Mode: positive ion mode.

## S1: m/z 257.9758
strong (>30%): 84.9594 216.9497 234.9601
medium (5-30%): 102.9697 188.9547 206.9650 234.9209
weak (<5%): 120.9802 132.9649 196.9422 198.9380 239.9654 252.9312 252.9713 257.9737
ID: Likely inorganic or metal-containing ion. (p = 0.80). It comes off at 34 s.

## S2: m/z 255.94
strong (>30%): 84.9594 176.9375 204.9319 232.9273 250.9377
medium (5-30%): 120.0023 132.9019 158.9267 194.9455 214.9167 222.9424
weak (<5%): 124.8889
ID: Likely inorganic or metal-containing ion. (p = 0.80). It comes off at 35 s.

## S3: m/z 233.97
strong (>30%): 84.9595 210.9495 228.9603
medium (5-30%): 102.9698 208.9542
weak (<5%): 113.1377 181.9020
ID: Likely inorganic or metal-containing ion. (p = 0.80). It comes off at 36 s.

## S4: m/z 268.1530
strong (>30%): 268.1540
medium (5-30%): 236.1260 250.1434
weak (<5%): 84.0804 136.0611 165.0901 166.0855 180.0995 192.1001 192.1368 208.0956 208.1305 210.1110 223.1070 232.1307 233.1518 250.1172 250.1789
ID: Low-mass fragments fit 136.0611 C5H6N5+, 84.0804 C5H10N+. Commonly read as 136.0611 (protonated adenine), 84.0804 (lysine or pipecolate immonium), though other structures fit. It comes off at 39 s.

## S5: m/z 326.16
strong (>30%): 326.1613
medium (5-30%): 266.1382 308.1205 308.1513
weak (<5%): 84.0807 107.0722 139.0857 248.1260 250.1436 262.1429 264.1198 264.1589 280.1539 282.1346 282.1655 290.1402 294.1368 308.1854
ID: Low-mass fragments fit 139.0857 C7H11N2O+, 84.0807 C5H10N+. Commonly read as 84.0807 (lysine or pipecolate immonium), though other structures fit. It comes off at 39 s.

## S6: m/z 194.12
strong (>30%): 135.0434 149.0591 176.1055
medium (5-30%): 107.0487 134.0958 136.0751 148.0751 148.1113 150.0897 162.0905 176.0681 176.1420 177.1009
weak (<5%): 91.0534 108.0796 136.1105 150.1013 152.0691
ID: Unassigned. It comes off at 40 s.

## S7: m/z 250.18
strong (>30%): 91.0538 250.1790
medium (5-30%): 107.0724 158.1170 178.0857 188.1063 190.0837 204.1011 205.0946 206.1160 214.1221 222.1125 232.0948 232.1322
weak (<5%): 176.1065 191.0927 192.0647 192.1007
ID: Low-mass fragments fit 158.1170 C8H16NO2+, 91.0538 C7H7+. Commonly read as 91.0538 (benzyl or tropylium), though other structures fit. It comes off at 42 s.

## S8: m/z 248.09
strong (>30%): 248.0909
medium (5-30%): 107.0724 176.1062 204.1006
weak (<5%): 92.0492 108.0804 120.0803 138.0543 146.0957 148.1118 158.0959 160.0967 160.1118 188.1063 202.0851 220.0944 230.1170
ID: Low-mass fragments fit 146.0957 C10H12N+, 120.0803 C8H10N+, 108.0804 C7H10N+. It comes off at 42 s.

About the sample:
Source given for the study: environmental samples
Mass spectrometer: Q Exactive
Preparation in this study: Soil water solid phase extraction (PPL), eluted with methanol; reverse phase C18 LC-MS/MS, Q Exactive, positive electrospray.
Setting: Amazon rain-forest soil
Extract: solid phase extraction (PPL), methanol
Material: soil dissolved organic matter
Method: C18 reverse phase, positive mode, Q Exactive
Dataset: Soil DOM
MassIVE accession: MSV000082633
